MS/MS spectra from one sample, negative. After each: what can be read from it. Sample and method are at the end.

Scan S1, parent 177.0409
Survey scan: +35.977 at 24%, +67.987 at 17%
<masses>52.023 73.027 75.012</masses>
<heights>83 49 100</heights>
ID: Tentative composition C6H9O6-. Another ion of the same compound would help confirm this. Much of the strong signal is not assigned to this ion. RT = 158 s Energy setting: 30.

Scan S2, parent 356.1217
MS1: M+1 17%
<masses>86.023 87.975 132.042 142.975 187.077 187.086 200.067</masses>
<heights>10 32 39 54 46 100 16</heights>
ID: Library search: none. Formula candidates: C16H20F2N3O2S-, score 0.27. Low-mass fragments fit 86.023 C3H4NO2-. RT = 159 s Energy setting: 30.

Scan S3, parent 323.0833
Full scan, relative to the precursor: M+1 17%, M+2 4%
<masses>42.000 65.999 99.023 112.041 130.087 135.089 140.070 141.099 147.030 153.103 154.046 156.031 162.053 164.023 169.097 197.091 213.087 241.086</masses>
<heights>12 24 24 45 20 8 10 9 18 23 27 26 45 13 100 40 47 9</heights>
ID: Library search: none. Formula candidates: C9H15N4O9-, score 0.23. Low-mass fragments fit 112.041 C5H6NO2-. RT = 160 s Energy setting: 30.

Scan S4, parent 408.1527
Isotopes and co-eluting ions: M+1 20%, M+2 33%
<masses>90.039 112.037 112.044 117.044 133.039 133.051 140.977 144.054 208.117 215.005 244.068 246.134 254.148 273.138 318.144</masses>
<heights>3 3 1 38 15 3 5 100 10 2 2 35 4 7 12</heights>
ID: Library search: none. Formula candidates: C20H21F3N3O3-, score 0.26. RT = 160 s Energy setting: 30.

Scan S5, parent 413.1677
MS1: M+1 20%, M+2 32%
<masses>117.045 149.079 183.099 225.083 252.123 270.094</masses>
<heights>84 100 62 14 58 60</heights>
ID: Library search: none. Formula candidates: C17H25N4O8-, score 0.22. RT = 161 s Energy setting: 30.

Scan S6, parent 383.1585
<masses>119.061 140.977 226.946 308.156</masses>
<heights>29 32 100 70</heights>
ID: Tentative composition C19H24N2NaO5-. Another ion of the same compound would help confirm this. Much of the strong signal is not assigned to this ion. The spectrum may be mixed. RT = 164 s Energy setting: 30.

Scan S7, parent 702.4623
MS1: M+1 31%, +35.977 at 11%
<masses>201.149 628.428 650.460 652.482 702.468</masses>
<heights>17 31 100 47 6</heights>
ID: Tentative composition C40H64NO9-. A better scan would help confirm this. RT = 164 s Energy setting: 30.

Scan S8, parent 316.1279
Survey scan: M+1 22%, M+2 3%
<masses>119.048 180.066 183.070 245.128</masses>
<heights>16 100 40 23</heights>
<assignment>"C3H7N2O3-" "C9H10NO3-" "" "C14H17N2O2- (loss of C2HNO2)"</assignment>
ID: [M-H]- of C16H19N3O4, probably O=C(CC1NC(=O)c2ccccc2NC1=O)NCC1CCCO1. RT = 164 s Energy setting: 30.
Chance of each structure for C16H19N3O4 [M-H]-: O=C(CC1NC(=O)c2ccccc2NC1=O)NCC1CCCO1 71%; other 29%

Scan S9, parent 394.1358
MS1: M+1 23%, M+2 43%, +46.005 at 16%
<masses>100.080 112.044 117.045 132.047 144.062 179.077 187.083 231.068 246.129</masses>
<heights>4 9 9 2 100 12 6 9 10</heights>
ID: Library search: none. Formula candidates: C19H19F3N3O3-, score 0.31. RT = 164 s Energy setting: 30.

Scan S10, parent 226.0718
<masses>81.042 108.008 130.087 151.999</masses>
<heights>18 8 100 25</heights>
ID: Tentative composition C10H12NO5-. The spectrum may be mixed. RT = 165 s Energy setting: 30.

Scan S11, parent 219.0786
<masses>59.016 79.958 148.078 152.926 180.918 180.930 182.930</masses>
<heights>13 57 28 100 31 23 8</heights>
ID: Tentative composition C9H13O6-. The selected precursor is its M+2 isotope peak. The spectrum may be mixed. RT = 167 s Energy setting: 30.

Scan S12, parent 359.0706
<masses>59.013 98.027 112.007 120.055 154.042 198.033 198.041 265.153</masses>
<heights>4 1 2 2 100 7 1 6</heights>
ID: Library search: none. Formula candidates: C17H15N2O5S-, score 0.65. If right, neutral C17H16N2O5S, [M-H]-. RT = 168 s Energy setting: 30.

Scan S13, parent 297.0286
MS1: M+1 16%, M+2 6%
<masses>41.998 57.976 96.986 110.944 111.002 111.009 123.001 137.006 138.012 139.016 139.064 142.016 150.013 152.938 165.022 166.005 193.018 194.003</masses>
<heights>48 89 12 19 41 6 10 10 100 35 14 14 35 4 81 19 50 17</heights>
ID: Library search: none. Formula candidates: C10H9N4O5S-, score 0.69. If right, neutral C10H10N4O5S, [M-H]-. Under C10H9N4O5S-: assigned ions: 194.003 C7H4N3O2S-, 150.013 C6H4N3S-, 142.016 C5H4NO4-, 138.012 C5H4N3S-, 137.006 C7H5OS-, 123.001 C5H3N2S-, 111.009 C5H3O3-, 111.002 C4H3N2S-, 96.986 C3HN2S-, 57.976 CNS-, 41.998 CNO-. RT = 170 s Energy setting: 30.

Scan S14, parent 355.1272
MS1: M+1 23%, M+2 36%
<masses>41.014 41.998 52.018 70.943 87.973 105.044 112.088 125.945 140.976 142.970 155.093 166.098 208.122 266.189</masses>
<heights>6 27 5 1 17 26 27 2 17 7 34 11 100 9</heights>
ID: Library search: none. Formula candidates: C11H23N4O7S-, score 0.10. Low-mass fragments fit 52.018 C3H2N-. RT = 170 s Energy setting: 30.

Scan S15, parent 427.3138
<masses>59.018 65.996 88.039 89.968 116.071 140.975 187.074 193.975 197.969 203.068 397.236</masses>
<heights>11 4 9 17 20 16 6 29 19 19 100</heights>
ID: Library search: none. No confident formula. Low-mass fragments fit 116.071 C5H10NO2-, 88.039 C3H6NO2-. The spectrum may be mixed. RT = 171 s Energy setting: 30.

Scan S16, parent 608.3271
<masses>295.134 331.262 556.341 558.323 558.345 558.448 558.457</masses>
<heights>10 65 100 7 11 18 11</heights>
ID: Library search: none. Formula candidates: C32H51NO8P-, score 0.09. RT = 172 s Energy setting: 30.

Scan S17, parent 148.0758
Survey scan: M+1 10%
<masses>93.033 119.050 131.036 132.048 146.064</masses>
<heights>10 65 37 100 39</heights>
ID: Likely formula C9H11NO ([M-H]-, ion C9H10NO-). Much of the strong signal is not assigned to this ion. RT = 173 s Energy setting: 30.

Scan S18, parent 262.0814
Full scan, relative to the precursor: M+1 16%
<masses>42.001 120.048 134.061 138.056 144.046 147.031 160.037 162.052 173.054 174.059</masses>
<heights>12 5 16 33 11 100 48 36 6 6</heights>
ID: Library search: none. Formula candidates: C12H12N3O4-, score 0.43. RT = 173 s Energy setting: 30.

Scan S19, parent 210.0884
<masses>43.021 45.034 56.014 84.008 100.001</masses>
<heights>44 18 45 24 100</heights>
<assignment>"C2H3O-" "C2H5O-" "C2H2NO-" "C3H2NO2-" ""</assignment>
ID: Tentative composition C9H12N3O3-. The spectrum may be mixed. RT = 177 s Energy setting: 30.

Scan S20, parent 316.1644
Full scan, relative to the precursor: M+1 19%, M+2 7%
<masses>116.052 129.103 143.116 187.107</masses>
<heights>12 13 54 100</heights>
<assignment>"C8H6N-" "C6H13N2O-" "" "C8H15N2O3-"</assignment>
ID: [M-H]- of C17H23N3O3; a weak lead is H-ile-trp-oh, CCC(C)C(N)C(=O)NC(Cc1c[nH]c2ccccc12)C(=O)O or something close to it. RT = 177 s Energy setting: 30.
Chance of each structure for C17H23N3O3 [M-H]-: H-ile-trp-oh, CCC(C)C(N)C(=O)NC(Cc1c[nH]c2ccccc12)C(=O)O 15%; Leu-Trp, CC(C)CC(N)C(=O)NC(Cc1c[nH]c2ccccc12)C(=O)O 5%; other 80%

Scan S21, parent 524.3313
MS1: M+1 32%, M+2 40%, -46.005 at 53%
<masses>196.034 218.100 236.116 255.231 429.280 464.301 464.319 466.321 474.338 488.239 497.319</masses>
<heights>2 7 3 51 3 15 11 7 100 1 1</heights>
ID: Composition C25H51NO8P-; not identified further. Another ion of the same compound would help confirm this. RT = 179 s Energy setting: 30.

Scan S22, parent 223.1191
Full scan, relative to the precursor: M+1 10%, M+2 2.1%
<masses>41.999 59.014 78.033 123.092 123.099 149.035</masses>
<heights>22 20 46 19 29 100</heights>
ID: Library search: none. Formula candidates: C10H15N4O2-, score 0.85. If right, neutral C10H16N4O2, [M-H]-. Under C10H15N4O2-: peaks explained: 149.035 C7H5N2O2-, 123.092 C7H11N2-, 59.014 C2H3O2-, 41.999 CNO-. RT = 180 s Energy setting: 30.

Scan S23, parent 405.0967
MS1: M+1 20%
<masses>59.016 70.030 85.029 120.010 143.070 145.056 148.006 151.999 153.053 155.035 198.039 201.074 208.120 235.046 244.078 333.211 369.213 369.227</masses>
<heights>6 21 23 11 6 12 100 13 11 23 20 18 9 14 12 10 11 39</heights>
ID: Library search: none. No confident formula. Low-mass fragments fit 70.030 C3H4NO-, 59.016 C2H3O2-. RT = 181 s Energy setting: 30.

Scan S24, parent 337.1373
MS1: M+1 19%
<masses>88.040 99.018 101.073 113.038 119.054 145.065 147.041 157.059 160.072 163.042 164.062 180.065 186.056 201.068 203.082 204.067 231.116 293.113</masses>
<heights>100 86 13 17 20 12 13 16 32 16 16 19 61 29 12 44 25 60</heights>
<assignment>"C3H6NO2-" "C3H3N2O2-" "C4H9N2O-" "C9H5-" "" "C10H9O-" "C4H7N2O4-" "" "" "" "" "C9H10NO3-" "C11H8NO2-" "C11H9N2O2-" "C11H11N2O2-" "C11H10NO3-" "C13H15N2O2-" "C14H17N2O5- (loss of C2H4O)"</assignment>
ID: Likely formula C16H22N2O6 ([M-H]-, ion C16H21N2O6-). A better scan would help confirm this. RT = 181 s Energy setting: 30.
Chance of each structure for C16H22N2O6 [M-H]-: CC(NC(=O)C(NC(=O)C(O)Cc1ccccc1)C(C)O)C(=O)O (in silico) 17%; other 83%

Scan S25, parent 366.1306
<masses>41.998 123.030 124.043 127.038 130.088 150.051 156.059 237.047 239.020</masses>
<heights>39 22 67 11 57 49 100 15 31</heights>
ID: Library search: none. Formula candidates: C17H24N3O2S2-, score 0.26. RT = 182 s Energy setting: 30.

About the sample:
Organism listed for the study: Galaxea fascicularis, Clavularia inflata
Mass spectrometer: ABI Sciex 6600 TripleTOF
Method: HILIC, negative mode
Material: whole coral holobiont
Treatment: control (27 °C)
Time: 72 h
Project: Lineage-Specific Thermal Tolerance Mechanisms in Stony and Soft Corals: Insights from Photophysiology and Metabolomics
